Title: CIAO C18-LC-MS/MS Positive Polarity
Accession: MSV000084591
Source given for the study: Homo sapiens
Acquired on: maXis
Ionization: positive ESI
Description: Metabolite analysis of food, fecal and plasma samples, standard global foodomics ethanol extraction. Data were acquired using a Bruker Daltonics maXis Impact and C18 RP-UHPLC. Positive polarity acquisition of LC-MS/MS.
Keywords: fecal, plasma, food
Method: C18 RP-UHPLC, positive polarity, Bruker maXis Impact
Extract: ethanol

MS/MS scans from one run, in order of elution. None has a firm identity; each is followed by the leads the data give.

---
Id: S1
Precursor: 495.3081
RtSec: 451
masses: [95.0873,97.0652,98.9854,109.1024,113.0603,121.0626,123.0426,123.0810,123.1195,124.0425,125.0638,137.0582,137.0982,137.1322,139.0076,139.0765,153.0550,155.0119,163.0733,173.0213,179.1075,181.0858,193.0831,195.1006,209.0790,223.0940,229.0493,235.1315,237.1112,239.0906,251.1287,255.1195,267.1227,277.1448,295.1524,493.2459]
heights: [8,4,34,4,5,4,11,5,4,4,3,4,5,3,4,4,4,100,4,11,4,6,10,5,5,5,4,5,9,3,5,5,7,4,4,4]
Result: Tentatively the lipid LPG O-18:2 (C24H47O8P, [M+H]+).
Peak assignments: 251.1287 = C14H19O4+; 229.0493 = C6H14O7P+; 155.0119 = C3H8O5P+; 153.0550 = C8H9O3+; 139.0765 = C8H11O2+; 113.0603 = C6H9O2+; 109.1024 = C8H13+; 98.9854 = H4O4P+; 95.0873 = C7H11+

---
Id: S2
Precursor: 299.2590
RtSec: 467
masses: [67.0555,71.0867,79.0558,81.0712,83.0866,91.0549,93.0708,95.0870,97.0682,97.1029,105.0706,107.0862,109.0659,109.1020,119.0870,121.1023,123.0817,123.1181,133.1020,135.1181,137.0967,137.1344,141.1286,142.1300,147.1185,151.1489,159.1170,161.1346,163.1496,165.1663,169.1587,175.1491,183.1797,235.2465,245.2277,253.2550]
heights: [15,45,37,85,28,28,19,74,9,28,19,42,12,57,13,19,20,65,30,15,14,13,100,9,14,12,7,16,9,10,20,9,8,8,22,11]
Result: Tentatively 10-Oxooctadecanoic acid, CCCCCCCCC(=O)CCCCCCCCC(=O)O (C18H34O3, [M+H]+). Class: Fatty Acyls.
Peak assignments: 253.2550 = C17H33O+ (loss of CH2O2); 245.2277 = C18H29+ (loss of 3 H2O); 163.1496 = C12H19+ (loss of C6H16O3); 161.1346 = C12H17+ (loss of C6H18O3); 151.1489 = C11H19+ (loss of C7H16O3); 147.1185 = C11H15+ (loss of C7H20O3); 141.1286 = C9H17O+ (loss of C9H18O2); 137.1344 = C10H17+ (loss of C8H18O3); 135.1181 = C10H15+ (loss of C8H20O3); 133.1020 = C10H13+ (loss of C8H22O3); 123.1181 = C9H15+ (loss of C9H20O3); 119.0870 = C9H11+ (loss of C9H24O3); 109.1020 = C8H13+ (loss of C10H22O3); 109.0659 = C7H9O+ (loss of C11H26O2); 107.0862 = C8H11+ (loss of C10H24O3); 105.0706 = C8H9+ (loss of C10H26O3); 97.1029 = C7H13+; 95.0870 = C7H11+; 93.0708 = C7H9+; 91.0549 = C7H7+; 83.0866 = C6H11+; 81.0712 = C6H9+; 79.0558 = C6H7+; 71.0867 = C5H11+; 67.0555 = C5H7+
Structure candidates for C18H34O3 [M+H]+, most likely first: 10-Oxooctadecanoic acid, CCCCCCCCC(=O)CCCCCCCCC(=O)O 65%; none of these 35%

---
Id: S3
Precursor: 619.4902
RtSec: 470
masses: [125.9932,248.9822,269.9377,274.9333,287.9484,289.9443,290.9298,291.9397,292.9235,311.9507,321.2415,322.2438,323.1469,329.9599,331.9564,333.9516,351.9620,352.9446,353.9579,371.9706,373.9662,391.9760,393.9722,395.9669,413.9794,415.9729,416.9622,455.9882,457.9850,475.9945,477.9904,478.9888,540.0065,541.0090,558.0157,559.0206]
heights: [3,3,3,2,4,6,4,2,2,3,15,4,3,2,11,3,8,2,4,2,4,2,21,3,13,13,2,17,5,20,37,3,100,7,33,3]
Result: Ion formula probably C36H68NaO6+. A better scan would help confirm this. Some main peaks are unassigned, so the spectrum may be mixed.

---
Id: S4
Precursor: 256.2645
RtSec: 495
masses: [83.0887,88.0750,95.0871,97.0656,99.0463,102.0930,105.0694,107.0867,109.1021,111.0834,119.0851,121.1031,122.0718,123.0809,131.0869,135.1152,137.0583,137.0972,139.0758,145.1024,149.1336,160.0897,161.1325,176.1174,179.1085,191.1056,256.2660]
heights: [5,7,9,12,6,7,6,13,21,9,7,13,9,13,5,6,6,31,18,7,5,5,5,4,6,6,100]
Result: The ion is C16H34NO+. A better scan would help confirm this.

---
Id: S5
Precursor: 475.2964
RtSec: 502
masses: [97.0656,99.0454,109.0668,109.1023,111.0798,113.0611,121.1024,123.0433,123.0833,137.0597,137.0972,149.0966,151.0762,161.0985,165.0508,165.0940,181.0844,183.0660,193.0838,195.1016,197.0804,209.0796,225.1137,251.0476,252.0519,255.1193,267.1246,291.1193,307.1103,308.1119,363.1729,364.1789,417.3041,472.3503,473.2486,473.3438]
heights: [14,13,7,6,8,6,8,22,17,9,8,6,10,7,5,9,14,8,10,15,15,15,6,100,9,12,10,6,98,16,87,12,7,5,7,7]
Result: Likely formula C28H43O4P ([M+H]+, ion C28H44O4P+). A better scan would help confirm this.
Peak assignments: 363.1729 = C20H28O4P+ (loss of C8H16); 307.1103 = C16H20O4P+ (loss of C12H24); 255.1193 = C20H15+; 251.0476 = C12H12O4P+; 161.0985 = C11H13O+; 149.0966 = C10H13O+; 109.1023 = C8H13+; 109.0668 = C7H9O+; 97.0656 = C6H9O+
Structure candidates for C28H43O4P [M+H]+, most likely first: bis(2,4-ditert-butylphenyl) hydrogen phosphate, CC(C)(C)c1ccc(OP(=O)(O)Oc2ccc(C(C)(C)C)cc2C(C)(C)C)c(C(C)(C)C)c1 36%; bis(2,6-ditert-butylphenyl) hydrogen phosphate, CC(C)(C)c1cccc(C(C)(C)C)c1OP(=O)(O)Oc1c(C(C)(C)C)cccc1C(C)(C)C 5%; bis(4-tert-butylphenyl) 2-ethylhexyl phosphate, CCCCC(CC)COP(=O)(Oc1ccc(C(C)(C)C)cc1)Oc1ccc(C(C)(C)C)cc1 3%; CC(C)(C)CC(C)(C)c1ccc(OP(=O)(O)Oc2ccc(C(C)(C)CC(C)(C)C)cc2)cc1 3%; none of these 53%

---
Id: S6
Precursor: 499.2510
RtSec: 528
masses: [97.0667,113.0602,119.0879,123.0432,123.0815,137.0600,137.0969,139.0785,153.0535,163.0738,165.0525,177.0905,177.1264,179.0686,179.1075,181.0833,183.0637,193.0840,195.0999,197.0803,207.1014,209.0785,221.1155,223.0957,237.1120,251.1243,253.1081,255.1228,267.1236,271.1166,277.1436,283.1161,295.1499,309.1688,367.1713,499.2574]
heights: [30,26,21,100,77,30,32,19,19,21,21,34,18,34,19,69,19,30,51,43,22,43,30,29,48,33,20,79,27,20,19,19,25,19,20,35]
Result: Ion formula probably C23H40NaO10+.
Peak assignments: 499.2574 = C23H40NaO10+ precursor; 309.1688 = C15H26NaO5+ (loss of C8H14O5); 283.1161 = C12H20NaO6+; 277.1436 = C14H22NaO4+; 271.1166 = C11H20NaO6+; 255.1228 = C11H20NaO5+; 223.0957 = C10H16NaO4+; 221.1155 = C11H18NaO3+; 207.1014 = C10H16NaO3+; 193.0840 = C9H14NaO3+; 183.0637 = C7H12NaO4+; 179.1075 = C11H15O2+; 179.0686 = C8H12NaO3+; 177.1264 = C10H18NaO+; 177.0905 = C9H14NaO2+; 163.0738 = C8H12NaO2+; 153.0535 = C6H10NaO3+; 113.0602 = C6H9O2+; 97.0667 = C6H9O+

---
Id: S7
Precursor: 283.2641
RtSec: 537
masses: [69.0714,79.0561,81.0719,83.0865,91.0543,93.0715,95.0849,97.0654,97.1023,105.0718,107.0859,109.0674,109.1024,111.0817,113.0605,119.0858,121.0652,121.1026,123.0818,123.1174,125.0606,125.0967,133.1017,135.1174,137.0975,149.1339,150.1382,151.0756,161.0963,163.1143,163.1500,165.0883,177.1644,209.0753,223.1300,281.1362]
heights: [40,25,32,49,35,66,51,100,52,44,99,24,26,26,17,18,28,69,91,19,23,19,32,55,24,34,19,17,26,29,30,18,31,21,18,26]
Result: Likely formula C18H34O2 ([M+H]+, ion C18H35O2+).
Peak assignments: 149.1339 = C11H17+ (loss of C7H18O2); 135.1174 = C10H15+ (loss of C8H20O2); 133.1017 = C10H13+ (loss of C8H22O2); 125.0967 = C8H13O+ (loss of C10H22O); 123.1174 = C9H15+ (loss of C9H20O2); 119.0858 = C9H11+ (loss of C9H24O2); 113.0605 = C6H9O2+ (loss of C12H26); 111.0817 = C7H11O+ (loss of C11H24O); 109.1024 = C8H13+ (loss of C10H22O2); 107.0859 = C8H11+ (loss of C10H24O2); 105.0718 = C8H9+ (loss of C10H26O2); 97.1023 = C7H13+ (loss of C11H22O2); 97.0654 = C6H9O+ (loss of C12H26O); 93.0715 = C7H9+ (loss of C11H26O2); 91.0543 = C7H7+ (loss of C11H28O2); 83.0865 = C6H11+; 69.0714 = C5H9+

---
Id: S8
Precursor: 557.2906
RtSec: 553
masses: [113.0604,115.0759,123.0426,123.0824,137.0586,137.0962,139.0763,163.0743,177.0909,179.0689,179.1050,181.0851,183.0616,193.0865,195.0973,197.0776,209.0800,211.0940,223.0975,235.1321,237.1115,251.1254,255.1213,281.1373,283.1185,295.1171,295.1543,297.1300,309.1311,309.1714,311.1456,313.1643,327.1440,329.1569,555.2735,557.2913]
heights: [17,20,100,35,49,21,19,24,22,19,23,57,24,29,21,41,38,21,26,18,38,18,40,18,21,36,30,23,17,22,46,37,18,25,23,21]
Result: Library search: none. No confident formula.
